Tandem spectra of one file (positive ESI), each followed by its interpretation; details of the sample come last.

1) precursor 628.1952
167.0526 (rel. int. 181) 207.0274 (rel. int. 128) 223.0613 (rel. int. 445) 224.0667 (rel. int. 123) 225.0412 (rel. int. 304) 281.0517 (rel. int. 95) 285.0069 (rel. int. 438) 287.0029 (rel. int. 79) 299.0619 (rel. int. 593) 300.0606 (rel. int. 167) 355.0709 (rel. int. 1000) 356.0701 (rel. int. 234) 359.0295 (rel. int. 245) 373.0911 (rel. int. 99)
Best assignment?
Likely siloxane background ion. (p = 0.95). Observed at 553 s.

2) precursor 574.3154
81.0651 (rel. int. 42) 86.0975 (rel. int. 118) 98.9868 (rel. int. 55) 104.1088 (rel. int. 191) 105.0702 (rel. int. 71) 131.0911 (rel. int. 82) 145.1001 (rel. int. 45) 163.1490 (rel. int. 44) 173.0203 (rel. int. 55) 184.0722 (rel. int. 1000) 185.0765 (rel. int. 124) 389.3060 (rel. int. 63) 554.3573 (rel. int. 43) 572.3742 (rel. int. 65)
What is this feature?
Ion C28H49NO9P+, likely [M+H]+ of C28H48NO9P; structure open. (p = 0.86). Observed at 414 s.
Assigned peaks: m/z 389.3060 C25H41O3+ (loss of C3H8NO6P); m/z 184.0722 C5H15NO4P+; m/z 173.0203 C3H10O6P+; m/z 145.1001 C11H13+; m/z 105.0702 C8H9+

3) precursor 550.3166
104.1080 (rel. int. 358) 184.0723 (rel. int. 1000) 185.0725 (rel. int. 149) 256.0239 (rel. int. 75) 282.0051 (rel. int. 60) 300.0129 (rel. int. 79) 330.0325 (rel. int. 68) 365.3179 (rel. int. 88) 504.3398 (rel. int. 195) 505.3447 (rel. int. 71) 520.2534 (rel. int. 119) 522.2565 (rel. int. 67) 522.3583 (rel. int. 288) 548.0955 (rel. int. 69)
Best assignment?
Ion formula probably C26H49NO9P+. This scan alone may not settle the call. (p = 0.86). Observed at 412 s.
Assigned peaks: m/z 365.3179 C20H46O3P+ (loss of C6H3NO6); m/z 184.0723 C5H15NO4P+

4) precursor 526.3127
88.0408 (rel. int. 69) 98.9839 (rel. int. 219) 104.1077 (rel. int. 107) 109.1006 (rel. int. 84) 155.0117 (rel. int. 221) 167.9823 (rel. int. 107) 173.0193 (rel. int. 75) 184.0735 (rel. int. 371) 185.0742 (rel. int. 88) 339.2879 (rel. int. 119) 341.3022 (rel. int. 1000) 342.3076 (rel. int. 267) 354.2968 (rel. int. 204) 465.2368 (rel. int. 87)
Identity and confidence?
Tentatively the lipid LPS 18:0 (C24H48NO9P, [M+H]+). (p = 0.55). Observed at 432 s.
Assigned peaks: m/z 341.3022 C21H41O3+ (loss of C3H8NO6P); m/z 339.2879 C21H39O3+ (loss of C3H10NO6P); m/z 184.0735 C5H15NO4P+; m/z 109.1006 C8H13+; m/z 104.1077 C5H14NO+; m/z 98.9839 H4O4P+

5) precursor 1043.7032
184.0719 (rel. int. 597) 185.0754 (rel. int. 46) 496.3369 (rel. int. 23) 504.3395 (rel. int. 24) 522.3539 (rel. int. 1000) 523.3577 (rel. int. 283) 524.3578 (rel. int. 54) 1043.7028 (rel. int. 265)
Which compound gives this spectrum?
Ion formula C52H105N2O14P2+; adduct and structure open. Some main peaks are unassigned, so the spectrum may be mixed. Observed at 405 s.

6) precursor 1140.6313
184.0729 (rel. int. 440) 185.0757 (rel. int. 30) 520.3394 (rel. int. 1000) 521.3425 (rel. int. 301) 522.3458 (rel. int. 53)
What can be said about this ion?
Ion formula probably C60H97NNaO14P2+. Another ion of the same compound would help confirm this. Some main peaks are unassigned, so the spectrum may be mixed. Observed at 381 s.

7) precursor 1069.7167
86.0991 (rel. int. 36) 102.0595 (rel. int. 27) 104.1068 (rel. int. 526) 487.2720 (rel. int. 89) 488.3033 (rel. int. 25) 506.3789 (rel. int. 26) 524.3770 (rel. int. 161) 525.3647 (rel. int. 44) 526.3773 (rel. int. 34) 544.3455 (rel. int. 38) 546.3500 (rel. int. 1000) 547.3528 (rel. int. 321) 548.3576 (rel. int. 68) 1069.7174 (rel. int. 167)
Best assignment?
Ion formula C52H108N2NaO14P2+; adduct and structure open. Some main peaks are unassigned, so the spectrum may be mixed. Observed at 442 s.

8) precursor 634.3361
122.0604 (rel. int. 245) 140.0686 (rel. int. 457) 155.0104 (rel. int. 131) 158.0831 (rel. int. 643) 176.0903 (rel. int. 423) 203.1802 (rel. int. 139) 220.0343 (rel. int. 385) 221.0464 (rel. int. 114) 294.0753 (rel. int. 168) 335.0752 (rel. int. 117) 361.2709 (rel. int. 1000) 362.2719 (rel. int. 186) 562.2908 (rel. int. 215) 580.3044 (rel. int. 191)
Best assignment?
Losses from the precursor: 3 H2O to 580.3044. Small ions: 122.0604 C7H8NO+. No confident formula. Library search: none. Observed at 380 s.

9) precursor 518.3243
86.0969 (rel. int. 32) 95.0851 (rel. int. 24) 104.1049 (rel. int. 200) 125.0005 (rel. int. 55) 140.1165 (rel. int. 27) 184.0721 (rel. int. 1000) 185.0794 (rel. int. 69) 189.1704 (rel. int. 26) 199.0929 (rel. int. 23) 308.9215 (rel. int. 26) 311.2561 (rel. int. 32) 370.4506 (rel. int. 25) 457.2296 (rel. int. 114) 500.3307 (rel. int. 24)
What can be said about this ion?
Ion C26H49NO7P+, likely [M+H]+ of C26H48NO7P; structure open. This scan alone may not settle the call. (p = 0.89). Observed at 377 s.
Assigned peaks: m/z 185.0794 C9H13O4+; m/z 184.0721 C5H15NO4P+; m/z 125.0005 C2H6O4P+

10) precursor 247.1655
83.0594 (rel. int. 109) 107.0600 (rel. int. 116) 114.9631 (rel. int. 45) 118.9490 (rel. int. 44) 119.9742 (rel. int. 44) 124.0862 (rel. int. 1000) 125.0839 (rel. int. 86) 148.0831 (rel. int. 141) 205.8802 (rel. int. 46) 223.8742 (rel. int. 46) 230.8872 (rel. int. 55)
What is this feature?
Ion formula probably C12H19N6+. This spectrum alone may not be enough to confirm it. (p = 0.58). Observed at 798 s.
Assigned peaks: m/z 124.0862 C6H10N3+ (loss of C6H9N3); m/z 107.0600 C6H7N2+ (loss of C6H12N4); m/z 83.0594 C4H7N2+ (loss of C8H12N4)

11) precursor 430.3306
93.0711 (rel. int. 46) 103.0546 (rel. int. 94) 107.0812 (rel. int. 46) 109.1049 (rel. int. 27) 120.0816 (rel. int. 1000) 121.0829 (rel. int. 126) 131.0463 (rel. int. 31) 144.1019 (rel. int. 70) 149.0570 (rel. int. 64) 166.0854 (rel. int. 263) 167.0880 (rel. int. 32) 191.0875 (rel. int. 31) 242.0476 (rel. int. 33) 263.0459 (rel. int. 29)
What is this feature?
Ion formula C27H44NO3+; adduct and structure open. This scan alone may not settle the call. Observed at 521 s.

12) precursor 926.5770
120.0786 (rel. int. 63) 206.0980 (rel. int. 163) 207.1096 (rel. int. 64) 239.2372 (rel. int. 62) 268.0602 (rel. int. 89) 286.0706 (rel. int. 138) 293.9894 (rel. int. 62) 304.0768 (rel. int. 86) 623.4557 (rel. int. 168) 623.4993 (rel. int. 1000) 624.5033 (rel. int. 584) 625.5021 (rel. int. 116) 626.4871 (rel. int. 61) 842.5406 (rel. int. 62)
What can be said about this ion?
Ion formula probably C49H85NO13P+. (p = 0.58). Observed at 523 s.
Structure candidates for C49H84NO13P [M+H]+, most likely first: CCC=CCC=CCC=CCC=CCC=CCC=CCCC(=O)OC(COC(=O)CCCCCCCCCCCCCCC)COP(=O)(O)OCCNCC1(O)OCC(O)C(O)C1O (0.15); CCCCCC=CCC=CCC=CCC=CCCCC(=O)OC(COC(=O)CCCCCCCC=CCC=CCCCCC)COP(=O)(O)OCCNCC1(O)OCC(O)C(O)C1O (0.05); other (0.80)
Assigned peaks: m/z 626.4871 C36H69NO5P+; m/z 624.5033 C33H70NO9+; m/z 623.4557 C40H64O3P+; m/z 286.0706 C15H12NO5+; m/z 268.0602 C15H10NO4+; m/z 239.2372 C16H31O+

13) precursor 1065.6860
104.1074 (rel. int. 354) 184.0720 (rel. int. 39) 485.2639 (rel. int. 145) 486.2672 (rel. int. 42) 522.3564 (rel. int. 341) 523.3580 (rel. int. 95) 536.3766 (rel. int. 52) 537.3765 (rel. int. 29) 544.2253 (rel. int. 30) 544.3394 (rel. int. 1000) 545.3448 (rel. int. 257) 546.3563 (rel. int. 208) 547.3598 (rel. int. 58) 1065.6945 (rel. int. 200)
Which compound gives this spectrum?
Ion formula C52H104N2NaO14P2+; adduct and structure open. Some main peaks are unassigned, so the spectrum may be mixed. Observed at 411 s.

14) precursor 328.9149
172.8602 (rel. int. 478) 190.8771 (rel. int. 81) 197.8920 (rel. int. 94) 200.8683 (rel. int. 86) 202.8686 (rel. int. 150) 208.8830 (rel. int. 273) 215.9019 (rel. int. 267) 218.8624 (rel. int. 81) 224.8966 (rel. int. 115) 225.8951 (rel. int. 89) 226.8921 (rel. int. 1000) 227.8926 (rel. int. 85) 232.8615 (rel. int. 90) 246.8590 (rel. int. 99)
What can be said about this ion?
Likely inorganic or metal-containing ion. (p = 0.80). Observed at 831 s.

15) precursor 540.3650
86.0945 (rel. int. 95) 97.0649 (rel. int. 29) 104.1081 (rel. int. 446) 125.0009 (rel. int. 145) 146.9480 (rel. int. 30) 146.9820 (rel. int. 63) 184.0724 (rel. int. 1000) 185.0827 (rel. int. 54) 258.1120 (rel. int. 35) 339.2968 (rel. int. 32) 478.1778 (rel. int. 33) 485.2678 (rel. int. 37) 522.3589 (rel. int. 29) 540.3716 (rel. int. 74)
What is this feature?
Tentatively the lipid LPC 18:0;O (C26H54NO8P, [M+H]+). This scan alone may not settle the call. (p = 0.77). Observed at 407 s.
Assigned peaks: m/z 184.0724 C5H15NO4P+

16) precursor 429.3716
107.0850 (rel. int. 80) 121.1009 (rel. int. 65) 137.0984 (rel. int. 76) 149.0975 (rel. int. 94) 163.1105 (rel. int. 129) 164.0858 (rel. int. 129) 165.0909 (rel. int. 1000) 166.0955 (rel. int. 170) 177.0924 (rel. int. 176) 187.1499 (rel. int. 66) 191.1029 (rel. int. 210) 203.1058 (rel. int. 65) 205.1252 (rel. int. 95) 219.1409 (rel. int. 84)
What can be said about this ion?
Ion formula C29H49O2+; adduct and structure open. This scan alone may not settle the call. (p = 0.97). Observed at 665 s.
Assigned peaks: m/z 203.1058 C13H15O2+; m/z 165.0909 C10H13O2+; m/z 163.1105 C11H15O+; m/z 121.1009 C9H13+; m/z 107.0850 C8H11+

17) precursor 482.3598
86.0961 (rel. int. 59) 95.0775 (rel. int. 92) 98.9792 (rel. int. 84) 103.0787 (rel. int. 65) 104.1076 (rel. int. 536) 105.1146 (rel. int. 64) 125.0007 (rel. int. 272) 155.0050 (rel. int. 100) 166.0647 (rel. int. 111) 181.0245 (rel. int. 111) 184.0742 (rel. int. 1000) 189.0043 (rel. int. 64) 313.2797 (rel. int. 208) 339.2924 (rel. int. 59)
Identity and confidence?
Ion formula C24H53NO6P+; adduct and structure open. Observed at 413 s.

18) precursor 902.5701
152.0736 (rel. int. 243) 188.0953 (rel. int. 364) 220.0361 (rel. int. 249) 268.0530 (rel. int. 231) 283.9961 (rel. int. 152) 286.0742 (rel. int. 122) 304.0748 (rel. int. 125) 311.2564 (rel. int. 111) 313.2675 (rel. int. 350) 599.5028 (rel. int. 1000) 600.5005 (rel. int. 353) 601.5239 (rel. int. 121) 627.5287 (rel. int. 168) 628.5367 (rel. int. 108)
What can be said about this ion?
[M+H]+ of C47H84NO13P; a weak lead is CCCCCC=CCC=CCC=CCC=CCCCC(=O)OC(COC(=O)CCCCCCCCCCCCCCC)COP(=O)(O)OCCNCC1(O)OCC(O)C(O)C1O or something close to it. This scan alone may not settle the call. (p = 0.53). Observed at 567 s.
Structure candidates for C47H84NO13P [M+H]+, most likely first: CCCCCC=CCC=CCC=CCC=CCCCC(=O)OC(COC(=O)CCCCCCCCCCCCCCC)COP(=O)(O)OCCNCC1(O)OCC(O)C(O)C1O (0.53); other (0.47)
Assigned peaks: m/z 599.5028 C39H67O4+; m/z 311.2564 C19H35O3+; m/z 286.0742 C16H15O3P+•; m/z 283.9961 C10H7NO7P+; m/z 220.0361 C7H11NO5P+

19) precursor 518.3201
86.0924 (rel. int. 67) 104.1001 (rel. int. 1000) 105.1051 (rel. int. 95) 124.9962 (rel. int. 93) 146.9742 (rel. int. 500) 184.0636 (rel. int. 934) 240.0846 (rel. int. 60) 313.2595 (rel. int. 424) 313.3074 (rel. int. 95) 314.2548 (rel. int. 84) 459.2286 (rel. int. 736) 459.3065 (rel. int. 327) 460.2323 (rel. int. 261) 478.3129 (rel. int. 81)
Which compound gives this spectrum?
Ion formula C24H50NNaO7P+; adduct and structure open. This scan alone may not settle the call. Some main peaks are unassigned, so the spectrum may be mixed. Observed at 402 s.

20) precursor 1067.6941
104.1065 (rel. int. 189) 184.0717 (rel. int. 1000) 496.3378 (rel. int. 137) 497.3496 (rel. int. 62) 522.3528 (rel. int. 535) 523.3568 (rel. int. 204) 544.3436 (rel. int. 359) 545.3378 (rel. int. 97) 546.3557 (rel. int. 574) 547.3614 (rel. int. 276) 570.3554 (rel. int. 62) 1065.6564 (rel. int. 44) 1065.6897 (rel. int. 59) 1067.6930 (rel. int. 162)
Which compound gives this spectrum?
Ion formula probably C54H105N2O14P2+. Another ion of the same compound would help confirm this. Some main peaks are unassigned, so the spectrum may be mixed. Observed at 404 s.

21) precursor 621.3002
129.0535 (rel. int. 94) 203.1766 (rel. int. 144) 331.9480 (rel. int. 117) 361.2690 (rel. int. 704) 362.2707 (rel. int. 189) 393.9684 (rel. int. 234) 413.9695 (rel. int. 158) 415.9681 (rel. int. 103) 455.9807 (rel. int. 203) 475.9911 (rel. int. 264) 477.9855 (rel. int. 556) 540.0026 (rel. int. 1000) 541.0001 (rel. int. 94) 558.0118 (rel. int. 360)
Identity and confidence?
Ion formula C29H50O12P+; adduct and structure open. Some main peaks are unassigned, so the spectrum may be mixed. Observed at 371 s.

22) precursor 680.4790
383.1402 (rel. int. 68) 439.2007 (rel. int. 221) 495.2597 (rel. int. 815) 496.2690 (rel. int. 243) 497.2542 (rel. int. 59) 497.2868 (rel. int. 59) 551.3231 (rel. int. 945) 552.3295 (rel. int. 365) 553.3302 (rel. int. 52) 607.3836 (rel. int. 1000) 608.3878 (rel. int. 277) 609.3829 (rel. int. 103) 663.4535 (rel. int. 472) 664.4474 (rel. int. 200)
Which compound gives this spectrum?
Ion formula probably C42H67NO4P+. Another ion of the same compound would help confirm this. Observed at 708 s.

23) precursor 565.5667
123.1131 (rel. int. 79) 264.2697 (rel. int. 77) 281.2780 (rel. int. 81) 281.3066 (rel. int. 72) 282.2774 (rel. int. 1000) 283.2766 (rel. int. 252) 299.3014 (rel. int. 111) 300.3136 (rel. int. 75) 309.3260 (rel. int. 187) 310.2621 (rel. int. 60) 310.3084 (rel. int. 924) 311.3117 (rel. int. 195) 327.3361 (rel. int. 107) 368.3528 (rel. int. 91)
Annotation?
[M+H]+ of C36H72N2O2; probably N-[2-(hexadecanoylamino)ethyl]octadecanamide, CCCCCCCCCCCCCCCCCC(=O)NCCNC(=O)CCCCCCCCCCCCCCC or a near isomer. (p = 0.71). Observed at 587 s.
Structure candidates for C36H72N2O2 [M+H]+, most likely first: N-[2-(hexadecanoylamino)ethyl]octadecanamide, CCCCCCCCCCCCCCCCCC(=O)NCCNC(=O)CCCCCCCCCCCCCCC (0.71); other (0.29)
Assigned peaks: m/z 368.3528 C23H46NO2+ (loss of C13H27N); m/z 327.3361 C20H43N2O+; m/z 310.3084 C20H40NO+; m/z 309.3260 C20H41N2+; m/z 282.2774 C18H36NO+

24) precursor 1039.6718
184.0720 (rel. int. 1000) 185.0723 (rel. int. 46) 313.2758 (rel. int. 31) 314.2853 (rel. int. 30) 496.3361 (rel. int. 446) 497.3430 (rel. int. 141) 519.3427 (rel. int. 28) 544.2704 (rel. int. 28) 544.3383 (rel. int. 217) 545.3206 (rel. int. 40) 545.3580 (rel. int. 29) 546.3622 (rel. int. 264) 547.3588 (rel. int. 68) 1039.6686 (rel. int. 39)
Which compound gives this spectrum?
Likely the lipid LPC 18:2 (C26H50NO7P, [2M+H]+). Another ion of the same compound would help confirm this. (p = 0.84). Observed at 394 s.
Assigned peaks: m/z 1039.6686 C52H101N2O14P2+ precursor; m/z 496.3361 C24H51NO7P+; m/z 184.0720 C5H15NO4P+

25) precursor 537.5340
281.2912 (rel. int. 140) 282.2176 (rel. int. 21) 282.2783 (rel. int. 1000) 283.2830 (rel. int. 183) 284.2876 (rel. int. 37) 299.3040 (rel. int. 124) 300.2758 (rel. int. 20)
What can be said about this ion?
Ranked ion formulas (unconfirmed): C34H69N2O2+ (score 0.28, explains 42%). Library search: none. Observed at 613 s.

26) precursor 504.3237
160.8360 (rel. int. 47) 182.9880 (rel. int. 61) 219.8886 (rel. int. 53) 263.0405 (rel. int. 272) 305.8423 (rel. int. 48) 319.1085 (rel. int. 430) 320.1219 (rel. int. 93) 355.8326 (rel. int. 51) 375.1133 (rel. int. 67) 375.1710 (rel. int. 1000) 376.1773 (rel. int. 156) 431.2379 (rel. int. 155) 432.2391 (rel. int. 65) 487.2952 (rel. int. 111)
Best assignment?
[M+NH4]+ of C29H43O4P; best candidate, uncertain: CC(C)(C)c1cc2c(c(C(C)(C)C)c1)OP(=O)(O)Oc1c(cc(C(C)(C)C)cc1C(C)(C)C)C2. (p = 0.60). Observed at 511 s.
Structure candidates for C29H43O4P [M+NH4]+, most likely first: CC(C)(C)c1cc2c(c(C(C)(C)C)c1)OP(=O)(O)Oc1c(cc(C(C)(C)C)cc1C(C)(C)C)C2 (0.60); other (0.40)
Assigned peaks: m/z 487.2952 C29H44O4P+ (loss of NH3); m/z 375.1710 C21H28O4P+ (loss of C8H19N); m/z 319.1085 C17H20O4P+ (loss of C12H27N)

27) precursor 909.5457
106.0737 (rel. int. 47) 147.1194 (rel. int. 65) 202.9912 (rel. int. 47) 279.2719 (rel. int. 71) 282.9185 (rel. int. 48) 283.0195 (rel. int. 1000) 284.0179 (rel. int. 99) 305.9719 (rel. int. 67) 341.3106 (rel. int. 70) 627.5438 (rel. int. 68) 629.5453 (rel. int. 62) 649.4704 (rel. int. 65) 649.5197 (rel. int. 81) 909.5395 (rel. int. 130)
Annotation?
Ion C47H83NaO13P+, likely [M+Na]+ of C47H83O13P; structure open. (p = 0.78). Observed at 792 s.
Assigned peaks: m/z 909.5395 C47H83NaO13P+ precursor; m/z 649.4704 C40H67NaO3P+

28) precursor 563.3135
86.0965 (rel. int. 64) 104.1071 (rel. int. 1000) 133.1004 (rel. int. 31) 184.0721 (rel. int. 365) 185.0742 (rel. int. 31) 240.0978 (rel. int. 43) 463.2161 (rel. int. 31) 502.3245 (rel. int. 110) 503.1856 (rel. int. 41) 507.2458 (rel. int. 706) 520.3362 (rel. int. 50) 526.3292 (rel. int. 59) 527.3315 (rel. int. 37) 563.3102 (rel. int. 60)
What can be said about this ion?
Small ions: 104.1071 C5H14NO+, 86.0965 C5H12N+. Commonly read as 104.1071 (choline), though other structures fit. No confident formula. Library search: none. Observed at 388 s.

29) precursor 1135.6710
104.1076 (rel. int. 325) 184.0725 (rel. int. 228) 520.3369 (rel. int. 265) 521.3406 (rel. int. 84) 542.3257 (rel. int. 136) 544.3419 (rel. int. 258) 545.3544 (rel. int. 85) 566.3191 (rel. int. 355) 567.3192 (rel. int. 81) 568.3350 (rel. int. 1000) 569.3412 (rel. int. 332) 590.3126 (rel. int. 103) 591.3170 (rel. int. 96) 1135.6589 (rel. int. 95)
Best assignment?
Ion formula probably C60H101N2O14P2+. This scan alone may not settle the call. Some main peaks are unassigned, so the spectrum may be mixed. Observed at 390 s.

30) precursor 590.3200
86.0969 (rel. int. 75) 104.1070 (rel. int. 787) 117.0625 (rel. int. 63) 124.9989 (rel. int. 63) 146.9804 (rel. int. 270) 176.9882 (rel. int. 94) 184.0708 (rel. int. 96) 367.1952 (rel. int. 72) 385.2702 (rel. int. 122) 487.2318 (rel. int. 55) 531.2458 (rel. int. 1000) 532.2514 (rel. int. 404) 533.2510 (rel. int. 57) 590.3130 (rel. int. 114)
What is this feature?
Tentatively the lipid LPC 22:6 (C30H50NO7P, [M+Na]+). (p = 0.60). Observed at 387 s.
Assigned peaks: m/z 531.2458 C27H41NaO7P+ (loss of C3H9N); m/z 104.1070 C5H14NO+; m/z 86.0969 C5H12N+

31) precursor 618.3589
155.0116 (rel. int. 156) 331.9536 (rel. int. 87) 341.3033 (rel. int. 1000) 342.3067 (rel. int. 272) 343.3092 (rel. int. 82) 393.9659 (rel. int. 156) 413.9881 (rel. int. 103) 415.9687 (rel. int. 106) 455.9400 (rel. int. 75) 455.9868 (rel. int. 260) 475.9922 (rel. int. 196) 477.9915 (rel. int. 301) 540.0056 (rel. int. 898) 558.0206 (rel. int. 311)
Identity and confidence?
Likely the lipid LPI 18:0 (C27H53O12P, [M+NH4]+). Some main peaks are unassigned, so the spectrum may be mixed. Observed at 431 s.

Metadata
Species: Mus musculus
MS platform: maXis
Study design: Mouse liver extracts from antibiotic-treated mice that were gavaged with bile acids (glycocholic, taurocholic and amino acid-conjugated cholic acids). The study looks at bile acid conjugates in the liver.
Treatment: antibiotics and bile acid gavage
Material: liver
Dataset: Antibiotic Mice Liver data
MassIVE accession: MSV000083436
